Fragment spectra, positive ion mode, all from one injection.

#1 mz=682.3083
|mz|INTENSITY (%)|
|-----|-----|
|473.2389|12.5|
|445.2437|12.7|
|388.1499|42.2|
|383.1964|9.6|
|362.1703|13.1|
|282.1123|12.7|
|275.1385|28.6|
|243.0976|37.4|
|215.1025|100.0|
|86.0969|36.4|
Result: Best ion formula, uncertain: C33H48NO14+. This ion alone may not settle the call. tR 378 s.

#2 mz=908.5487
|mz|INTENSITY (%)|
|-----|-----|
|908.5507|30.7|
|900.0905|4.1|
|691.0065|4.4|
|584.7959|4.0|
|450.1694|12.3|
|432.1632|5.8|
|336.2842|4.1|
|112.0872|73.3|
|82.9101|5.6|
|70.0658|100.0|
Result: Small ions: 112.0872 C5H10N3+, 70.0658 C4H8N+. Formula: undetermined. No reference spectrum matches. tR 378 s.

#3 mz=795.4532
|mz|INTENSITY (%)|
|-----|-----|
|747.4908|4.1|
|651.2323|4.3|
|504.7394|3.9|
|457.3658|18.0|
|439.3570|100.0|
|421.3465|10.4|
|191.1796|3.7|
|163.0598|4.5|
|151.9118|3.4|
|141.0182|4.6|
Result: Likely formula C42H66O14 ([M+H]+, ion C42H67O14+). Confidence 0.80. tR 379 s.
Fragment ions: 141.0182 = C6H5O4+; 163.0598 = C6H11O5+; 421.3465 = C30H45O+; 439.3570 = C30H47O2+
Structure candidates for C42H66O14 [M+H]+, most likely first: 5% CC1(C)CC(=O)C2(C)CCC3(C)C(=CCC4C5(C)CCC(OC6OC(C(=O)O)C(O)C(O)C6OC6OC(CO)C(O)C(O)C6O)C(C)(CO)C5CCC43C)C2C1; 5% CC1(C)CCC2(C(=O)O)CCC3(C)C(=CCC4C5(C)CCC(OC6OC(C(=O)O)C(O)C(OC7OC(CO)C(O)C(O)C7O)C6O)C(C)(C)C5CCC43C)C2C1; 90% something else

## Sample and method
Source: Styphnolobium japonicum
Instrument: Orbitrap Fusion
Setting: botanical garden, adult live plants
Data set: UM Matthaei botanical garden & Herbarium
Tags: Plant peptides
